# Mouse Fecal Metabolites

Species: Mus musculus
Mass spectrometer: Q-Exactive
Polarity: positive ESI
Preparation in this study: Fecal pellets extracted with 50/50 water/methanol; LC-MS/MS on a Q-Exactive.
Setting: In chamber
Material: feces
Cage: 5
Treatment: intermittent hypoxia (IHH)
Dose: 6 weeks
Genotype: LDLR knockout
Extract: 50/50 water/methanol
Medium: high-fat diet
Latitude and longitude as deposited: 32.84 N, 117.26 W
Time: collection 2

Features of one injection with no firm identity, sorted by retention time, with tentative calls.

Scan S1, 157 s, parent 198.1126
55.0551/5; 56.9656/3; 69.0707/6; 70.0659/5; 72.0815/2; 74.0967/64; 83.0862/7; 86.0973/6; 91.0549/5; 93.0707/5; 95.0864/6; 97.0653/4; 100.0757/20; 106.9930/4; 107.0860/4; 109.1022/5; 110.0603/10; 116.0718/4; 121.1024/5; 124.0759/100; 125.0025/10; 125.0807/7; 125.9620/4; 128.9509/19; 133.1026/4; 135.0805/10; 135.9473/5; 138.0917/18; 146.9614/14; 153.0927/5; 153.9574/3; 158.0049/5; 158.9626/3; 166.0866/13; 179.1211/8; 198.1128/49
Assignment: Likely formula C10H15NO3 ([M+H]+, ion C10H16NO3+). Estimated probability 0.74.
Possible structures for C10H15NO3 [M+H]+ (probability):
  2-Carbomethoxytropinone, COC(=O)C1C(=O)CC2CCC1N2C 7%
  (4-ethyl-1-methyl-5-oxo-2H-pyrrol-2-yl) propanoate, CCC(=O)OC1C=C(CC)C(=O)N1C 3%
  none of these 90%
Peaks:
  55.0551: C4H7+ loss of C6H9NO3
  69.0707: C5H9+ loss of C5H7NO3
  70.0659: C4H8N+ loss of C6H8O3
  74.0967: C4H12N+ loss of C6H4O3
  83.0862: C6H11+ loss of C4H5NO3
  86.0973: C5H12N+ loss of C5H4O3
  91.0549: C7H7+ loss of C3H9NO3
  93.0707: C7H9+ loss of C3H7NO3
  95.0864: C7H11+ loss of C3H5NO3
  100.0757: C5H10NO+ loss of C5H6O2
  109.1022: C8H13+ loss of C2H3NO3
  110.0603: C6H8NO+ loss of C4H8O2
  116.0718: C5H10NO2+ loss of C5H6O
  124.0759: C7H10NO+ loss of C3H6O2
  135.0805: C9H11O+ loss of CH5NO2
  138.0917: C8H12NO+ loss of C2H4O2
  166.0866: C9H12NO2+ loss of CH4O
  198.1128: precursor

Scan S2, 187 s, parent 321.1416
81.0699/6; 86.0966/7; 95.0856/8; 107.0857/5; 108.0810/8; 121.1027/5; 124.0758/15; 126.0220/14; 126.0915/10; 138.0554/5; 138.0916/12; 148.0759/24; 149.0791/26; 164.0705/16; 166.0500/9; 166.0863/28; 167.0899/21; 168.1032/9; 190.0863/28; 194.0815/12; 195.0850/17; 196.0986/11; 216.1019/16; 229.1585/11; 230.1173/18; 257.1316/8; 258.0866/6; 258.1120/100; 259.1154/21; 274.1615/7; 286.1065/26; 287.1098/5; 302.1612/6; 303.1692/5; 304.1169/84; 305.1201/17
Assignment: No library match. Ranked ion formulas (unconfirmed): C14H22N2NaO5+ 0.19. Fragments with one fitting formula: 138.0554 C7H8NO2+, 108.0810 C7H10N+, 107.0857 C8H11+, 95.0856 C7H11+, 86.0966 C5H12N+, 81.0699 C6H9+.

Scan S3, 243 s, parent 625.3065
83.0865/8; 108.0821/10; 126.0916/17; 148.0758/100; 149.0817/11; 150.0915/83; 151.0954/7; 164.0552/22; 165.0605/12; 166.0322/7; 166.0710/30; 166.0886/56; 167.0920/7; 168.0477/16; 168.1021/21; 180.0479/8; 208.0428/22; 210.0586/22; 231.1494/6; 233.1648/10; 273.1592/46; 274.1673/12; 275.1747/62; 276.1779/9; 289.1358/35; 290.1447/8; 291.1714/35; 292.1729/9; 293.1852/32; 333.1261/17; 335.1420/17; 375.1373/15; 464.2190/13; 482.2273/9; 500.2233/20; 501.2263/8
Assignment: Likely formula C33H44N4O6S ([M+H]+, ion C33H45N4O6S+). Class: Tetrapyrroles and derivatives. Estimated probability 0.76.
Peaks:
  83.0865: C6H11+
  126.0916: C7H12NO+
  148.0758: C9H10NO+
  150.0915: C9H12NO+
  164.0552: C5H10NO5+
  165.0605: C9H11NS+•
  166.0322: C8H8NOS+
  166.0710: C5H12NO5+
  168.0477: C8H10NOS+
  168.1021: C9H14NO2+
  180.0479: C9H10NOS+
  208.0428: C10H10NO2S+
  210.0586: C10H12NO2S+
  231.1494: C14H19N2O+
  233.1648: C14H21N2O+
  273.1592: C16H21N2O2+
  274.1673: C16H22N2O2+•
  275.1747: C16H23N2O2+
  289.1358: C16H21N2OS+
  291.1714: C16H23N2O3+
  293.1852: C16H25N2O3+
  375.1373: C19H23N2O4S+

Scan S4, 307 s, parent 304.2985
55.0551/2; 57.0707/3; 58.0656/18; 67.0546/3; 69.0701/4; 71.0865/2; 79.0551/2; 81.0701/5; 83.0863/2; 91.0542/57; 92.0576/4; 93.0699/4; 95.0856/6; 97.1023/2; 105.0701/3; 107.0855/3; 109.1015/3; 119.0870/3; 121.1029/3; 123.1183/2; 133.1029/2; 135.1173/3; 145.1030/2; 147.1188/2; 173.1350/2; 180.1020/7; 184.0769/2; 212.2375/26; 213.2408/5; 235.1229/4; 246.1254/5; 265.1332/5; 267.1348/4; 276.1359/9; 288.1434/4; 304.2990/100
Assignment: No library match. Ranked ion formulas (unconfirmed): C21H38N+ 0.19. Fragments with one fitting formula: 135.1173 C10H15+, 109.1015 C8H13+, 107.0855 C8H11+, 105.0701 C8H9+, 95.0856 C7H11+, 93.0699 C7H9+, 91.0542 C7H7+, 81.0701 C6H9+, 69.0701 C5H9+, 67.0546 C5H7+, 58.0656 C3H8N+.

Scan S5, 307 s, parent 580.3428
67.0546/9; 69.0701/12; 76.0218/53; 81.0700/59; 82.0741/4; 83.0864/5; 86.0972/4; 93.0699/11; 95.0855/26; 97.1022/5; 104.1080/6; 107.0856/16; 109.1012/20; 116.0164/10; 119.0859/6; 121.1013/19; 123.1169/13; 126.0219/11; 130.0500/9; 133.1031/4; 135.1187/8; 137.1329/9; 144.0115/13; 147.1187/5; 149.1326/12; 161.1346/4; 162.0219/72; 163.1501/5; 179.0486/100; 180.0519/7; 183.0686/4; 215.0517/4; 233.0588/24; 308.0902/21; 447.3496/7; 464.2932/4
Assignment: Likely formula C30H49N3O6S ([M+H]+, ion C30H50N3O6S+). Estimated probability 0.88.
Possible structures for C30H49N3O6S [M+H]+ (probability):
  CC(C)=CCCC(C)=CCCC(C)=CCCC(C)=CCSCC(NC(=O)CCC(N)C(=O)O)C(=O)NCC(=O)O 47%
  CC(C)=CCCC(C)=CCCC(C)=CCCC(C)=CCNC(CCC(=O)NC(CS)C(=O)NCC(=O)O)C(=O)O 14%
  none of these 39%
Peaks:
  67.0546: C5H7+
  69.0701: C5H9+
  76.0218: C2H6NS+
  81.0700: C6H9+
  83.0864: C6H11+
  93.0699: C7H9+
  95.0855: C7H11+
  97.1022: C7H13+
  104.1080: C5H14NO+
  107.0856: C8H11+
  109.1012: C8H13+
  116.0164: C4H6NOS+
  119.0859: C9H11+
  121.1013: C9H13+
  123.1169: C9H15+
  126.0219: C2H8NO3S+
  130.0500: C5H8NO3+
  137.1329: C10H17+
  144.0115: C5H6NO2S+
  149.1326: C11H17+
  162.0219: C5H8NO3S+
  183.0686: C6H15O4S+
  447.3496: C28H47O4+ loss of C2H3N3O2S

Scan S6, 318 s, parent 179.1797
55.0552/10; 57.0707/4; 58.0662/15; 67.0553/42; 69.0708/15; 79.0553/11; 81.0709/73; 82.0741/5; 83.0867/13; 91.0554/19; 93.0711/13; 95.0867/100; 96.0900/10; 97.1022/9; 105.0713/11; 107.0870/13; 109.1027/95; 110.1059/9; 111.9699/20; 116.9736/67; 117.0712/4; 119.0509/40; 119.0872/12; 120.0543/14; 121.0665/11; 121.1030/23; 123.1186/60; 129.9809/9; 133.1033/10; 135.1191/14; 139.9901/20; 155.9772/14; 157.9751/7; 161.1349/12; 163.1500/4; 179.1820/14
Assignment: The ion is C13H23+. This scan alone may not settle the call.

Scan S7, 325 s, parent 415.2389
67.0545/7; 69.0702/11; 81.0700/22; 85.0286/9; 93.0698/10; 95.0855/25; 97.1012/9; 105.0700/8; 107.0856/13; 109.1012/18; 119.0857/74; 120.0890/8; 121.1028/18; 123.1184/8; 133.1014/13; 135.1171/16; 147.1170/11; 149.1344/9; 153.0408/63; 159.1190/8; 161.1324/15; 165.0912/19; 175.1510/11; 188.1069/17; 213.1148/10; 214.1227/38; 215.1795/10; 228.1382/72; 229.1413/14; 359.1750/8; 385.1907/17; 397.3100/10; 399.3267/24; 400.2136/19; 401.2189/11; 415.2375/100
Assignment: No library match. No formula scored well. Precursor loses C4H8 to 359.1750. Fragments with one fitting formula: 161.1324 C12H17+, 147.1170 C11H15+, 135.1171 C10H15+, 133.1014 C10H13+, 119.0857 C9H11+, 109.1012 C8H13+, 107.0856 C8H11+, 105.0700 C8H9+, 97.1012 C7H13+, 95.0855 C7H11+, 93.0698 C7H9+, 85.0286 C4H5O2+, 81.0700 C6H9+, 69.0702 C5H9+, 67.0545 C5H7+.

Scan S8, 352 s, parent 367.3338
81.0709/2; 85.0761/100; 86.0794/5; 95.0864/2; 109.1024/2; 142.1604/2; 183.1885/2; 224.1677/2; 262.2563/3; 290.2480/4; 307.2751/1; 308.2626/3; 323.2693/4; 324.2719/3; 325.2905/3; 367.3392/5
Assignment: Tentatively 12-hydroxy-N-pyrrolidin-1-yloctadec-9-enamide, CCCCCCC(O)CC=CCCCCCCCC(=O)NN1CCCC1 or a related isomer (C22H42N2O2, [M+H]+). Estimated probability 0.54.
Possible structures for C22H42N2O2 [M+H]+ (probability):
  12-hydroxy-N-pyrrolidin-1-yloctadec-9-enamide, CCCCCCC(O)CC=CCCCCCCCC(=O)NN1CCCC1 54%
  none of these 46%
Peaks:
  85.0761: C4H9N2+
  323.2693: C19H35N2O2+ loss of C3H8
